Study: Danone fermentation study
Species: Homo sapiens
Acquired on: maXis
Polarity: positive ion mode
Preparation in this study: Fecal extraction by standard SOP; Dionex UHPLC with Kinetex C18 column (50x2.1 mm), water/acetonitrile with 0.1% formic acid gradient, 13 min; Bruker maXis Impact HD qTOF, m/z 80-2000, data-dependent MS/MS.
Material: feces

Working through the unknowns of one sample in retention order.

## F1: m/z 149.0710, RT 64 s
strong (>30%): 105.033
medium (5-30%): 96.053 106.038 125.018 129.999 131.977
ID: C8H9N2O+; most likely C8H8N2O as [M+H]+. No structure assigned. A better scan would help confirm this. Confidence 0.75.
Peaks: 105.033: C7H5O+ (CH4N2 lost)

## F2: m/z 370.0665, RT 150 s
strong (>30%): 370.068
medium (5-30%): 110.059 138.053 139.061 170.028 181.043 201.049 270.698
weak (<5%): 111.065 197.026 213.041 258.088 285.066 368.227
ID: Best ion formula, uncertain: C15H14F2N3O4S+. Confidence 0.83.
Peaks: 370.068: C15H14F2N3O4S+ precursor | 197.026: C9H9O3S+

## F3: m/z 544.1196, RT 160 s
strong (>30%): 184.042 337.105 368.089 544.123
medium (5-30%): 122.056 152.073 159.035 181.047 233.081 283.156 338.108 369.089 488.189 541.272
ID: Precursor loses C6H8O6 to 368.089. No confident formula. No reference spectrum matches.

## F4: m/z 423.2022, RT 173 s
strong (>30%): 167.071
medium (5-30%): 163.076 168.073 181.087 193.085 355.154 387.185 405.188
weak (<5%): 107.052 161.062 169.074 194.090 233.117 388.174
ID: Tentatively 5,5'-Dimethoxysecoisolariciresinol, COc1cc(CC(CO)C(CO)Cc2cc(OC)c(O)c(OC)c2)cc(OC)c1O (C22H30O8, [M+H]+). Class: Dibenzylbutane lignans. Confidence 0.57.
Ranked candidates for C22H30O8 [M+H]+: 5,5'-Dimethoxysecoisolariciresinol, COc1cc(CC(CO)C(CO)Cc2cc(OC)c(O)c(OC)c2)cc(OC)c1O, p=0.57 | something else, p=0.43
Peaks: 355.154: C21H23O5+ (CH8O3 lost) | 193.085: C11H13O3+ | 167.071: C9H11O3+ | 163.076: C10H11O2+

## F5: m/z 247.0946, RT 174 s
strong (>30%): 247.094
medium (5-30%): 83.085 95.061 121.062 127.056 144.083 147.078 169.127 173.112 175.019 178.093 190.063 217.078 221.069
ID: Best ion formula, uncertain: C12H16NaO4+. A better scan would help confirm this.

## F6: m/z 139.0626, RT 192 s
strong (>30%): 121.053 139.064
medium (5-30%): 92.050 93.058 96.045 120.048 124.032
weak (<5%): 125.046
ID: Precursor loses H2O to 121.053. By mass alone: 96.045 C5H6NO+, 92.050 C6H6N+. No confident formula. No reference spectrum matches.

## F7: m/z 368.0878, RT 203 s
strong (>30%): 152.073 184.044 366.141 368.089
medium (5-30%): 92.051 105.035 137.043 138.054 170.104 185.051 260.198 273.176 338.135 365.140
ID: Best ion formula, uncertain: C16H16F2N3O3S+.

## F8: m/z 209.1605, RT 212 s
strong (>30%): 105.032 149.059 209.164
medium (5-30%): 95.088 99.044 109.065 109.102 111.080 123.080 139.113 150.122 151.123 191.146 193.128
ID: No confident formula. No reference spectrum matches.

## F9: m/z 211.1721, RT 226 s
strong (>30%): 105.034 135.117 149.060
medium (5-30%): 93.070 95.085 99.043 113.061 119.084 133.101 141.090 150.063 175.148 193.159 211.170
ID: No confident formula. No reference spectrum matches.

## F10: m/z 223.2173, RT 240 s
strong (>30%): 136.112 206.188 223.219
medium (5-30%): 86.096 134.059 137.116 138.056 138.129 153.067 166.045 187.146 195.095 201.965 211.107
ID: By mass alone: 136.112 C9H14N+, 86.096 C5H12N+. Possible markers: 86.096 (leucine or isoleucine immonium). No confident formula. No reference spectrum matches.

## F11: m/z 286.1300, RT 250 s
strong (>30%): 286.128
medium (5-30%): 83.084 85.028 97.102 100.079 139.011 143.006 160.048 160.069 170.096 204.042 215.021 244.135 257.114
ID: By mass alone: 170.096 C12H12N+, 85.028 C4H5O2+. No confident formula. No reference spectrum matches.

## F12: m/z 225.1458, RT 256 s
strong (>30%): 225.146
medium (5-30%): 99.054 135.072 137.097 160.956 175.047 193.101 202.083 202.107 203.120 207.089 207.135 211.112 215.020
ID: Precursor loses H2O to 207.135. No confident formula. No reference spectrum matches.

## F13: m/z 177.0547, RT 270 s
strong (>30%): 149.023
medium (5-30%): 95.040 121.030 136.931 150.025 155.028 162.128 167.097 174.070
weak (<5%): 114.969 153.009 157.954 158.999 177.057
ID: Composition C10H9O3+; not identified further. A better scan would help confirm this. Confidence 0.98.
Ranked candidates for C10H10O4 [M+H-H2O]+: Monoethyl phthalate, CCOC(=O)c1ccccc1C(=O)O, p=0.32 | something else, p=0.68
Peaks: 149.023: C8H5O3+ (C2H4 lost)

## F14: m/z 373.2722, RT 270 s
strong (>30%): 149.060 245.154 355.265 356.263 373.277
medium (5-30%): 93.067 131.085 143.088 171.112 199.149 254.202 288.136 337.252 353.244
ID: Best ion formula, uncertain: C24H37O3+. Confidence 0.57.
Peaks: 373.277: C24H37O3+ precursor | 355.265: C24H35O2+ (H2O lost) | 337.252: C24H33O+ (2 H2O lost) | 254.202: C19H26+• | 245.154: C16H21O2+ | 199.149: C15H19+ | 149.060: C9H9O2+ | 131.085: C10H11+

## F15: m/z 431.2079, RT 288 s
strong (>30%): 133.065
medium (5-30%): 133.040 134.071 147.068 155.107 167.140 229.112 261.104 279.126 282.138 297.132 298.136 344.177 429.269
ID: Best ion formula, uncertain: C24H31O7+. A better scan would help confirm this. Confidence 0.82.
Peaks: 297.132: C15H21O6+ | 155.107: C9H15O2+ | 133.065: C9H9O+

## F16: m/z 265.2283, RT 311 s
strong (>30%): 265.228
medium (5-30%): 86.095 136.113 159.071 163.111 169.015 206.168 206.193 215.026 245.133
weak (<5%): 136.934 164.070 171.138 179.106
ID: Best ion formula, uncertain: C16H29N2O+. A better scan would help confirm this.

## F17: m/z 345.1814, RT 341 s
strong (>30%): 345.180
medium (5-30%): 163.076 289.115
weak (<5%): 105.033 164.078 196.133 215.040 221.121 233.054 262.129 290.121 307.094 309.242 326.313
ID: Composition C19H25N2O4+; not identified further. A better scan would help confirm this.

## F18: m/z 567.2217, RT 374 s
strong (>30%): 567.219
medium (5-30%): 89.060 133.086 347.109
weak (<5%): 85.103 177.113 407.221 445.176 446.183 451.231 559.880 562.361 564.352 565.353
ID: [M+Na]+ of C29H36O10; a weak lead is 10-Deacetylbaccatin III, CC(=O)OC12COC1CC(O)C1(C)C(=O)C(O)C3=C(C)C(O)CC(O)(C(OC(=O)c4ccccc4)C21)C3(C)C or something close to it. Confidence 0.50.
Ranked candidates for C29H36O10 [M+Na]+: 10-Deacetylbaccatin III, CC(=O)OC12COC1CC(O)C1(C)C(=O)C(O)C3=C(C)C(O)CC(O)(C(OC(=O)c4ccccc4)C21)C3(C)C, p=0.49 | C=C(C)C12OC3(C)OC1C1C(O)C(C)(O)C(O)C4(O)C(O)C(C)=CC4C1(O3)C(C)C2OC(=O)c1ccccc1, p=0.05 | something else, p=0.46
Peaks: 567.219: C29H36NaO10+ precursor | 347.109: C16H20NaO7+ | 133.086: C6H13O3+ | 89.060: C4H9O2+

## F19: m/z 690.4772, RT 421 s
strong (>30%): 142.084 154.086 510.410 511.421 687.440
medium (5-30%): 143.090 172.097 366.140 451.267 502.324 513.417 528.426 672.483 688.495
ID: Precursor loses C6H10O5 to 528.426. By mass alone: 172.097 C8H14NO3+. No confident formula. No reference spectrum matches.

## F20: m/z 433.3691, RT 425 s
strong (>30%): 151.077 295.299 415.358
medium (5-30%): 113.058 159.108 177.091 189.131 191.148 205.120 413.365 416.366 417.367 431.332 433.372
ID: Composition C28H49O3+; not identified further. A better scan would help confirm this. Confidence 0.92.
Ranked candidates for C28H48O3 [M+H]+: gamma-tocopherylquinone, CC1=C(C)C(=O)C(CCC(C)(O)CCCC(C)CCCC(C)CCCC(C)C)=CC1=O, p=0.16 | beta-Tocopheryl quinone, CC1=CC(=O)C(C)=C(CCC(C)(O)CCCC(C)CCCC(C)CCCC(C)C)C1=O, p=0.14 | something else, p=0.70
Peaks: 433.372: C28H49O3+ precursor | 416.366: C28H48O2+• | 415.358: C28H47O2+ (H2O lost) | 295.299: C20H39O+ | 177.091: C11H13O2+

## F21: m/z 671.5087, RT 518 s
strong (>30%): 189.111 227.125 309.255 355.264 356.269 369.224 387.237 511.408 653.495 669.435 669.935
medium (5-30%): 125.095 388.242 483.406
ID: Precursor loses H2O to 653.495. No confident formula. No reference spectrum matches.

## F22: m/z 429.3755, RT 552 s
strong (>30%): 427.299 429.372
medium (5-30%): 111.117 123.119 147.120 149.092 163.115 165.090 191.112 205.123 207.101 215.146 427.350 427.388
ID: By mass alone: 149.092 C5H13N2O3+, 111.117 C8H15+. No confident formula. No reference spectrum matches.

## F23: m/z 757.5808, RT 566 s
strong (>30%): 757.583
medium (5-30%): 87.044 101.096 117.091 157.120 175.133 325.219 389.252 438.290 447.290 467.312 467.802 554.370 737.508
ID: By mass alone: 117.091 C6H13O2+, 101.096 C6H13O+, 87.044 C4H7O2+. No confident formula. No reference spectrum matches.

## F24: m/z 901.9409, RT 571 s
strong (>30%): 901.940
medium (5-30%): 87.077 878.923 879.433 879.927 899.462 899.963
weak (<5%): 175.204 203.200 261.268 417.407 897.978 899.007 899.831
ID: No confident formula. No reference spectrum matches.

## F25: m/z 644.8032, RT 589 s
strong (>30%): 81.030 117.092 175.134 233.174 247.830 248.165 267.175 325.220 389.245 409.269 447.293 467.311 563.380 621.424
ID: By mass alone: 117.092 C6H13O2+. No confident formula. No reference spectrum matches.

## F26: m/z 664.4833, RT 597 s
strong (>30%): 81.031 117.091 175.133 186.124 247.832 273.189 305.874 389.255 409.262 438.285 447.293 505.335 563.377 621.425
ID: By mass alone: 117.091 C6H13O2+. No confident formula. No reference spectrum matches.

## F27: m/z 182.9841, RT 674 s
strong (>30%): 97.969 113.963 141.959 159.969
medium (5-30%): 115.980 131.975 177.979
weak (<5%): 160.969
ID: Reads as inorganic or metal-containing ion. Confidence 0.80.

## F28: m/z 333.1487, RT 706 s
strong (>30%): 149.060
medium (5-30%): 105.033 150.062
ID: Candidate ion formulas, none certain: C22H21O3+ (39% of fragment height). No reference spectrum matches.

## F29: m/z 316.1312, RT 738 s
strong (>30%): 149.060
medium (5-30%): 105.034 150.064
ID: Candidate ion formulas, none certain: C14H23NO5P+ (69% of fragment height). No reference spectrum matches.

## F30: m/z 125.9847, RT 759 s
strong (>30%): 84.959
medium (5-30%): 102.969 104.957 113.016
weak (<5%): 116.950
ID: Reads as inorganic or metal-containing ion. Confidence 0.80.
